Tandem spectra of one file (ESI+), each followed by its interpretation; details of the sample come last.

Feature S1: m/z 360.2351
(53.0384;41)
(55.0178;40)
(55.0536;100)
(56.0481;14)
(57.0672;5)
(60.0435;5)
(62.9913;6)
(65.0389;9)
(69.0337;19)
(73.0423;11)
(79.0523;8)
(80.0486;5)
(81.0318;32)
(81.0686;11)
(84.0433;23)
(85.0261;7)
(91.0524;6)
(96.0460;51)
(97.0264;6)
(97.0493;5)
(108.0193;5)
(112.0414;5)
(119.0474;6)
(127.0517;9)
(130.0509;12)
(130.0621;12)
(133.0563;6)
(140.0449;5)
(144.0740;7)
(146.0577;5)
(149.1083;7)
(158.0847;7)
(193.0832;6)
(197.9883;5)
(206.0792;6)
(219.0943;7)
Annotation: Tentative composition C18H34NO6+. The call may need more than this one scan. RT 1.6 min.
Assigned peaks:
119.0474 = C8H7O+
97.0264 = C5H5O2+
91.0524 = C7H7+
81.0686 = C6H9+
81.0318 = C5H5O+
79.0523 = C6H7+
69.0337 = C4H5O+
65.0389 = C5H5+
55.0536 = C4H7+
55.0178 = C3H3O+
53.0384 = C4H5+

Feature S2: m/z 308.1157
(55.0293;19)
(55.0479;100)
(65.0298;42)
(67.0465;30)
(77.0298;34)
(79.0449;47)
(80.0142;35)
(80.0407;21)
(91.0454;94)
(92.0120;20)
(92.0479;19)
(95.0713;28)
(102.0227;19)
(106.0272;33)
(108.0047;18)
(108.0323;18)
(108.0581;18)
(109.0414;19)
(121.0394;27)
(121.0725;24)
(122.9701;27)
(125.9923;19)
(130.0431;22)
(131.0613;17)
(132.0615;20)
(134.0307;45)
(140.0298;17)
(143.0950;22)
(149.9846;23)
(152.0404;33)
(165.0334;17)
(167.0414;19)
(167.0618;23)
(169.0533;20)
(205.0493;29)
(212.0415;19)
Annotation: Small ions: 80.0142 C4H2NO+, 55.0293 C2H3N2+. RT 1.6 min.

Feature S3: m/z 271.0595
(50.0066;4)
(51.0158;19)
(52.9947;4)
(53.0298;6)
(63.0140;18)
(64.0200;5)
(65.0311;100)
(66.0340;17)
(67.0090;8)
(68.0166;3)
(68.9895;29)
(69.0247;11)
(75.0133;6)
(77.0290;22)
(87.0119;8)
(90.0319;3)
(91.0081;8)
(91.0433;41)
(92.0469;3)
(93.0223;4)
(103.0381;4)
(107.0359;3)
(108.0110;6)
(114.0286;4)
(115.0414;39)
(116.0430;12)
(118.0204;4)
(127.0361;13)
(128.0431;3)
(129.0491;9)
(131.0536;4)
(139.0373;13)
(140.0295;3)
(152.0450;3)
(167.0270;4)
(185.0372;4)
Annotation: Composition C15H11O5+; not identified further. A better scan would help confirm this. Much of the strong signal is not assigned to this ion. RT 1.6 min.

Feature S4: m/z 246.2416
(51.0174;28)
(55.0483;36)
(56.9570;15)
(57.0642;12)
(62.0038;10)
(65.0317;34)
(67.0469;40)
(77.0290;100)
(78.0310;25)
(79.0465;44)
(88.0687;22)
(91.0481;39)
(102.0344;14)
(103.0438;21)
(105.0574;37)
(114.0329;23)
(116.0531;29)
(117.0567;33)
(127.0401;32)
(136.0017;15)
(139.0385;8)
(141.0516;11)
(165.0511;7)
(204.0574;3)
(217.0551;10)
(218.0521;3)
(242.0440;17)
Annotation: Tentative composition C14H32NO2+. A better scan would help confirm this. Much of the strong signal is not assigned to this ion. RT 1.6 min.

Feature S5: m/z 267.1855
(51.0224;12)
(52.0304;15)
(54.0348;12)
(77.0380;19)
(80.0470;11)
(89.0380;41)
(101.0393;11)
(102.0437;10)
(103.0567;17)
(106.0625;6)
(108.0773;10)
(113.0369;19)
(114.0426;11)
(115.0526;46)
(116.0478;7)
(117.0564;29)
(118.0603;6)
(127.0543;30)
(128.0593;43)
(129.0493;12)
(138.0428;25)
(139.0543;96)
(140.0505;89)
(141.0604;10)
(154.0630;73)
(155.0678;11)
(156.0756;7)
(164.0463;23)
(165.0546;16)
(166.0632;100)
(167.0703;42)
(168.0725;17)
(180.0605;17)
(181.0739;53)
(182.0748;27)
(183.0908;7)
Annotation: Likely calcium adduct ion: CaC14H29NO+. RT 1.7 min.

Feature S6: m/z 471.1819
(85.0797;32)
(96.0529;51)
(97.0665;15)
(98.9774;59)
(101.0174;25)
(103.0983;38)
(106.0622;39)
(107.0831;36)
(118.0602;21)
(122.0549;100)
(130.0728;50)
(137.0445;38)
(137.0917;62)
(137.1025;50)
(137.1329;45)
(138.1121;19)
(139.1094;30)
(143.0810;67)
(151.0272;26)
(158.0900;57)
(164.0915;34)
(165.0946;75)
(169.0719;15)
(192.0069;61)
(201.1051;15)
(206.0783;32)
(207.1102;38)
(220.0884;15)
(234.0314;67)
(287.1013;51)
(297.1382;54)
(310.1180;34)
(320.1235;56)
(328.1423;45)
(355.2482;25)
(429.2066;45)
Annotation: Small ions: 137.1329 C10H17+, 103.0983 C3H11N4+. RT 1.7 min.

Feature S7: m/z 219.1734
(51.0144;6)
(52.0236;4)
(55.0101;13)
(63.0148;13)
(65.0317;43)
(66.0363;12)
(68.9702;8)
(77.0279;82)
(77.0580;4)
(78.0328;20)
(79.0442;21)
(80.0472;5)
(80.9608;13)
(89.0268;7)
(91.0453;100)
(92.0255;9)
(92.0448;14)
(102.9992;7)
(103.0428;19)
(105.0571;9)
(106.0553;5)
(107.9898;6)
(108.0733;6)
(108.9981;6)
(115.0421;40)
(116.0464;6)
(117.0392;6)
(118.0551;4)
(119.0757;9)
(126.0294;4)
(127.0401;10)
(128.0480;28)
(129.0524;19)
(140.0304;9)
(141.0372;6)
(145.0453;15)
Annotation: Tentative composition C15H23O+. A better scan would help confirm this. Much of the strong signal is not assigned to this ion. RT 1.7 min.

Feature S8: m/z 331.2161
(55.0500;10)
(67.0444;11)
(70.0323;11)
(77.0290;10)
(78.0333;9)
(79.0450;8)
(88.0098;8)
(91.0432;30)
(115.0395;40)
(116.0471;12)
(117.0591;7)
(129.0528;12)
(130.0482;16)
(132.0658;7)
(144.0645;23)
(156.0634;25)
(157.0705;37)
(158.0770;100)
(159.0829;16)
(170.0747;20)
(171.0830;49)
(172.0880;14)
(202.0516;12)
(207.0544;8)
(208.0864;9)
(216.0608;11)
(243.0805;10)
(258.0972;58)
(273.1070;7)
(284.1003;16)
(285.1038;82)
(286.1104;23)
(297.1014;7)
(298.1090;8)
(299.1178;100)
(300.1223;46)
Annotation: Tentative composition C23H27N2+. A better scan would help confirm this. Much of the strong signal is not assigned to this ion. RT 1.7 min.

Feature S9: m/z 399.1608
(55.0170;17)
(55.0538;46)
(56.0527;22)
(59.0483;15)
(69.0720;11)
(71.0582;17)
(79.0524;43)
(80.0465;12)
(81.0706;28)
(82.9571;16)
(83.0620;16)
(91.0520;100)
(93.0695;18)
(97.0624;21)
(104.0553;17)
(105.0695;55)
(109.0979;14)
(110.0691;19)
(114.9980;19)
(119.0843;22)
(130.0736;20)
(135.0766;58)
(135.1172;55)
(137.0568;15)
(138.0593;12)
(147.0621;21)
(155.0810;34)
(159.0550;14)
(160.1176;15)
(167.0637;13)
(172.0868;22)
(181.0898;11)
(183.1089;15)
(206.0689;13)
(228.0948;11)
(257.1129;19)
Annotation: Tentative formulas, best first: C17H28NaO9+ (score 0.12, explains 80%). Small ions: 135.1172 C10H15+, 81.0706 C6H9+, 59.0483 C3H7O+, 55.0538 C4H7+, 55.0170 C3H3O+. RT 1.8 min.

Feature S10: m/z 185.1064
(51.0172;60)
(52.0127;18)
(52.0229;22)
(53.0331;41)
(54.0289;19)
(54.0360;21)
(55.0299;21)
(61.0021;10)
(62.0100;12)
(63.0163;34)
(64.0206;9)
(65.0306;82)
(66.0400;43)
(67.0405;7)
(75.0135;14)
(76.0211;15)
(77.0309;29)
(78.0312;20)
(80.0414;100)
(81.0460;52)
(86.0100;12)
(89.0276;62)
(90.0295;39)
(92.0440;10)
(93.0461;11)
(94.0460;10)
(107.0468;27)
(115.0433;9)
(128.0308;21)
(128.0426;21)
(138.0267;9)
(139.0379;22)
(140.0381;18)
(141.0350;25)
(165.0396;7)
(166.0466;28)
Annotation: Composition C12H13N2+; not identified further. A better scan would help confirm this. Much of the strong signal is not assigned to this ion. RT 1.8 min.

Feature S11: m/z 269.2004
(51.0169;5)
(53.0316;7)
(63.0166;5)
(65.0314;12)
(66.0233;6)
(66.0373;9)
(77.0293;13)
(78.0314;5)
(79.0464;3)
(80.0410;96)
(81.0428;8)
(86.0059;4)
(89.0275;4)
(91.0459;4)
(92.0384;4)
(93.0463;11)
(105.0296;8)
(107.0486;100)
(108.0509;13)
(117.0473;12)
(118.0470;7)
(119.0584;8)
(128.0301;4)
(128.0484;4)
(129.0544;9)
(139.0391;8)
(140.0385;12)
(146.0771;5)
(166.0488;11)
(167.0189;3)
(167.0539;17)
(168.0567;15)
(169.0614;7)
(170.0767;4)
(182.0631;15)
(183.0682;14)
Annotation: Composition C18H25N2+; not identified further. A better scan would help confirm this. Much of the strong signal is not assigned to this ion. RT 1.8 min.

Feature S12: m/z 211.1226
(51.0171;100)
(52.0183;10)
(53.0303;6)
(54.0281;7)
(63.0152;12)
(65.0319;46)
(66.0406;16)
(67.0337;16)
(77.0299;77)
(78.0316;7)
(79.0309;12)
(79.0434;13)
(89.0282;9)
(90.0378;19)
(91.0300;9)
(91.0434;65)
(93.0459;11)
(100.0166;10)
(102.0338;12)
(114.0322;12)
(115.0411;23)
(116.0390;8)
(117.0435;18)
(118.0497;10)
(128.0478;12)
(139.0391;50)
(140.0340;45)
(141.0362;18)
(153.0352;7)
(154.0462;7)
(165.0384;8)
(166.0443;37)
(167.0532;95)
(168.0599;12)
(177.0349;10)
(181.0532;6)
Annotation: Composition C14H15N2+; not identified further. A better scan would help confirm this. Much of the strong signal is not assigned to this ion. RT 1.8 min.

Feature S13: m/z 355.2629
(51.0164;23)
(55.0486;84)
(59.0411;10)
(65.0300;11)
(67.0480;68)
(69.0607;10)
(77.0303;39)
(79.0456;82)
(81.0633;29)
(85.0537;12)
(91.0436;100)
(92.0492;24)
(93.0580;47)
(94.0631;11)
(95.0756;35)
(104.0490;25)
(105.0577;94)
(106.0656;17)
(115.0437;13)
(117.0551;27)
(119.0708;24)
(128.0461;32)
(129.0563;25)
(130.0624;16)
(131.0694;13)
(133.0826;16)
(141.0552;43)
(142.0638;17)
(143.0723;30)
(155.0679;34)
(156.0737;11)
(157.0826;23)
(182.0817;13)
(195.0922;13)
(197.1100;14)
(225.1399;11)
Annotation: Tentative composition C24H35O2+. Another ion of the same compound would help confirm this. Much of the strong signal is not assigned to this ion. RT 1.8 min.

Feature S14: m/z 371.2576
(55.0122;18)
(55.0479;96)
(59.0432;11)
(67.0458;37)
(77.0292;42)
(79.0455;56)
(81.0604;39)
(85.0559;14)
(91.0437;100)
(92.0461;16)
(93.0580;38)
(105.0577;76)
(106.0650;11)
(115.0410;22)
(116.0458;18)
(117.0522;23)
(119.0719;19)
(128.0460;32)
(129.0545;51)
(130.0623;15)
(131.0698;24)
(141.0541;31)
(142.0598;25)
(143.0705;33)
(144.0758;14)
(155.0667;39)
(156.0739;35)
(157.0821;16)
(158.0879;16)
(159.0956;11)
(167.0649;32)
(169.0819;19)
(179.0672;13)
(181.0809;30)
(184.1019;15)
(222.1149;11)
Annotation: Composition C24H35O3+; not identified further. A better scan would help confirm this. Much of the strong signal is not assigned to this ion. RT 1.9 min.

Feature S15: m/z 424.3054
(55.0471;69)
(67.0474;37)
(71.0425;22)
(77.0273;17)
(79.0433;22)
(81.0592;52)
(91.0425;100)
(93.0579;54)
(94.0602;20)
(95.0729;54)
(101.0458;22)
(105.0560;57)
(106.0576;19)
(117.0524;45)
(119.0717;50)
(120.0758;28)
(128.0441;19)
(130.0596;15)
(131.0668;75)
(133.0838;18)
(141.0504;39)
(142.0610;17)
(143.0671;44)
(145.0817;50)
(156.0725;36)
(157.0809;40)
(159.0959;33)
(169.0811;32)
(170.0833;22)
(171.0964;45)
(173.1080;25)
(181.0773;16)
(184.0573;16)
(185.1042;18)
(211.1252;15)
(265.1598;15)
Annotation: Composition C24H42NO5+; not identified further. A better scan would help confirm this. Much of the strong signal is not assigned to this ion. RT 1.9 min.

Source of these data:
Organism: Antarctic bacteria
Instrument: Agilent QTOF
Title: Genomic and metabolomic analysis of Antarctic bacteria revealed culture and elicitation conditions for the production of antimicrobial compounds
